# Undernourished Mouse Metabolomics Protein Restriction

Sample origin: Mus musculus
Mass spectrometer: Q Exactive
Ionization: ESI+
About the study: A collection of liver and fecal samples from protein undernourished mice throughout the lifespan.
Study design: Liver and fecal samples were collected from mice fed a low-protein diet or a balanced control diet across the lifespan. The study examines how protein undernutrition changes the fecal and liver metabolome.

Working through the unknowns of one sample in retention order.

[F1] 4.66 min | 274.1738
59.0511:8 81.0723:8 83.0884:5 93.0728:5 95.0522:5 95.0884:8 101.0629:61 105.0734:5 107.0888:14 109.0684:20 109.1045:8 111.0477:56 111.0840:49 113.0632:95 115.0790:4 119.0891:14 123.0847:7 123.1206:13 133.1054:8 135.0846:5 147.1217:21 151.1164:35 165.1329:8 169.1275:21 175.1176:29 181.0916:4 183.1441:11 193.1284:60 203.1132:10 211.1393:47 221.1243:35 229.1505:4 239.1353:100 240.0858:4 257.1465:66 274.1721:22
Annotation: Losses from the precursor: NH3 to 257.1465, H2O + NH3 to 239.1353.

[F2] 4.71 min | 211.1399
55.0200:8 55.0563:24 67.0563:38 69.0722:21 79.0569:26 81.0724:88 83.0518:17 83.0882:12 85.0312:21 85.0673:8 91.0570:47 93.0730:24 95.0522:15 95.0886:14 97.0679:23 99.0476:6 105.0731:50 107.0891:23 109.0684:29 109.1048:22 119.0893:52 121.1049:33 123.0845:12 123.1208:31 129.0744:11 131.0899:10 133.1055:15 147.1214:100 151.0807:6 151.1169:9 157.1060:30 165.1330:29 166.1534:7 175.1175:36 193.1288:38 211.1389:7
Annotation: Losses from the precursor: H2O to 193.1288, 2 H2O to 175.1175, CH2O2 to 165.1330.

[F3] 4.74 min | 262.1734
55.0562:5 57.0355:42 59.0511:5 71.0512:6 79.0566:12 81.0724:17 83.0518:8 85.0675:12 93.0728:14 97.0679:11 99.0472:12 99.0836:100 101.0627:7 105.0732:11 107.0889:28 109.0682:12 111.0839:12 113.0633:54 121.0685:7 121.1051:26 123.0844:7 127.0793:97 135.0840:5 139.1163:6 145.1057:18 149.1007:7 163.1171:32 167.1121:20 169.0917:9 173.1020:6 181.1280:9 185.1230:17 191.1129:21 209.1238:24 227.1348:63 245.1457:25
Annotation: Losses from the precursor: NH3 to 245.1457, H2O + NH3 to 227.1348.

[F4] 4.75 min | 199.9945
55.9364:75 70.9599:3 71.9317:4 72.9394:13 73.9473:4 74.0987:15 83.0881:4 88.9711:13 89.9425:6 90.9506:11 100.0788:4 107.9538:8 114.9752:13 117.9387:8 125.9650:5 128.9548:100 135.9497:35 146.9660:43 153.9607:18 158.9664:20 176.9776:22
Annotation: Likely inorganic or metal-containing ion. Estimated probability 0.80.

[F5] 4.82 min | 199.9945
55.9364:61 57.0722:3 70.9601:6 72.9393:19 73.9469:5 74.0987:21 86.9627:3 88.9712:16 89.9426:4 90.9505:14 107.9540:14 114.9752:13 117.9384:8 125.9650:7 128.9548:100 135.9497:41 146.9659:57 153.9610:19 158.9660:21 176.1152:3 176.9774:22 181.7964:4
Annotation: Likely inorganic or metal-containing ion. Estimated probability 0.80.

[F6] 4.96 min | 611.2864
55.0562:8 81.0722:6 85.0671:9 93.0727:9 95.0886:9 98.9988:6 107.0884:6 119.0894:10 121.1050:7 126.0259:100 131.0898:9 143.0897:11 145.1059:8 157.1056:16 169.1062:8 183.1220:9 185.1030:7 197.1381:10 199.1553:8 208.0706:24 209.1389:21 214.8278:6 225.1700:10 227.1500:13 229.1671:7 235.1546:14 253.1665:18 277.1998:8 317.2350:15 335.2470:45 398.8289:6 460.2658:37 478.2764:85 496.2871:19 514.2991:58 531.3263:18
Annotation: Ion formula probably C33H40N4NaO6+. Another ion of the same compound would help confirm this.

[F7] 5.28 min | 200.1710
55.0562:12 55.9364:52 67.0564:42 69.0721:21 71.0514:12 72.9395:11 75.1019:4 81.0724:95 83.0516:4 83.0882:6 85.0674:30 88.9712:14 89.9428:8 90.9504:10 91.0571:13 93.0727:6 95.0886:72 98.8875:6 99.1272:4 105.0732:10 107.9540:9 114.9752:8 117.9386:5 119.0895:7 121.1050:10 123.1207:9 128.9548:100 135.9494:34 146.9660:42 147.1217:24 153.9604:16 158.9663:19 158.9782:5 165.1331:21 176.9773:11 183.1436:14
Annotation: Losses from the precursor: NH3 to 183.1436, H2O + NH3 to 165.1331.

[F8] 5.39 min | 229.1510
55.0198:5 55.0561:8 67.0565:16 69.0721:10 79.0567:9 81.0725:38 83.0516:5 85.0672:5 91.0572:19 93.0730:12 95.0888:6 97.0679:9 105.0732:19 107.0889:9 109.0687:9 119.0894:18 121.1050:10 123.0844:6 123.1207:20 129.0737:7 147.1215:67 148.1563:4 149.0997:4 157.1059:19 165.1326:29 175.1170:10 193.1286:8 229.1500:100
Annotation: Losses from the precursor: 2 H2O to 193.1286.

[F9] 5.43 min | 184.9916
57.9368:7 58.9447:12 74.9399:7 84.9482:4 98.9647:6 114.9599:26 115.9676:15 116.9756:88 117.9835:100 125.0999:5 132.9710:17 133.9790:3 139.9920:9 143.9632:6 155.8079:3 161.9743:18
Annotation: Likely inorganic or metal-containing ion. Estimated probability 0.80.

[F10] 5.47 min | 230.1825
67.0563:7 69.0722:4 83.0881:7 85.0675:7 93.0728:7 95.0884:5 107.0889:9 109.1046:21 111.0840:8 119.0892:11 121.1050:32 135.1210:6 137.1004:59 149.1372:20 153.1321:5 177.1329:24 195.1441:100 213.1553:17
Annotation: Losses from the precursor: NH3 to 213.1553, H2O + NH3 to 195.1441.

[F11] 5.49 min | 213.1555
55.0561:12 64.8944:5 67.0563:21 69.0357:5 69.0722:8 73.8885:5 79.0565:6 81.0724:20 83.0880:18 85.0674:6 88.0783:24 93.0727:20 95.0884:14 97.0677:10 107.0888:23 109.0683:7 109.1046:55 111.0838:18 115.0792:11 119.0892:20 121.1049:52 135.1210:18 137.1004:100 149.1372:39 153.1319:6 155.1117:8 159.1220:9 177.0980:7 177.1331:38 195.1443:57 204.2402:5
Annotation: Losses from the precursor: H2O to 195.1443, 2 H2O to 177.1331.

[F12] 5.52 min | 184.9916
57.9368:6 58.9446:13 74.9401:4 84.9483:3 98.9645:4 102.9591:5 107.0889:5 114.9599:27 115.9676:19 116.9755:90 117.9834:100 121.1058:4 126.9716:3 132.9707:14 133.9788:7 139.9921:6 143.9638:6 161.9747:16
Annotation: Likely inorganic or metal-containing ion. Estimated probability 0.80.

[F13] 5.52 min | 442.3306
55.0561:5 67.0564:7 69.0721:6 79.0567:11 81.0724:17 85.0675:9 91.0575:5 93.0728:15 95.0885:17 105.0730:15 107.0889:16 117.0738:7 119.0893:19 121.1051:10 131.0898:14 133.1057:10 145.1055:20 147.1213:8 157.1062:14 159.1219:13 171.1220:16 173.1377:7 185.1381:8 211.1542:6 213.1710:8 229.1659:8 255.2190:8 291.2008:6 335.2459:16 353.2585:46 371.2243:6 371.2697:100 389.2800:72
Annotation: Ranked ion formulas (unconfirmed): C21H49NO6P+ 0.09.

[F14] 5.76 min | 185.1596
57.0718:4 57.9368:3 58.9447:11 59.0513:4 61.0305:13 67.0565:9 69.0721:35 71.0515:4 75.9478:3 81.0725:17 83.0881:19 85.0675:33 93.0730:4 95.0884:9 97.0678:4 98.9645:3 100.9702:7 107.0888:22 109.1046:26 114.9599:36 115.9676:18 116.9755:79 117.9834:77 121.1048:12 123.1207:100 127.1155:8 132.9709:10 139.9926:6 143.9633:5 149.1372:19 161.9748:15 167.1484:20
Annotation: Losses from the precursor: H2O to 167.1484, 2 H2O to 149.1372.

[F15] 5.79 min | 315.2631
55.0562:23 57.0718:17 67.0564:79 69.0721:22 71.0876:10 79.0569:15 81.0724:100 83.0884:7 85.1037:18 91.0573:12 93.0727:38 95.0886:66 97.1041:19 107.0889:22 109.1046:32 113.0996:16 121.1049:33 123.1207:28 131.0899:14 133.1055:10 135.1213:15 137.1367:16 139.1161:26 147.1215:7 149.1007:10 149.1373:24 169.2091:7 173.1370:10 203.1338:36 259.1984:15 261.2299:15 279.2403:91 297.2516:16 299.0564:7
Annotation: Ion formula probably C17H35N2O3+. This scan alone may not settle the call. Much of the strong signal is not assigned to this ion.

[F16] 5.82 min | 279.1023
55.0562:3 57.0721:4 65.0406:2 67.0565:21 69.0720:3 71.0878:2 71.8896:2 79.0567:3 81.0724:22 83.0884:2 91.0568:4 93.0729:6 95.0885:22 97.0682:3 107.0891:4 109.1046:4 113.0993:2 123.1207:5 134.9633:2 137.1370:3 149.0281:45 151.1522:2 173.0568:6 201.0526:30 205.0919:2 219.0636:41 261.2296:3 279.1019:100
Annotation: Ion formula probably C10H19N2O5S+. The call may need more than this one scan.
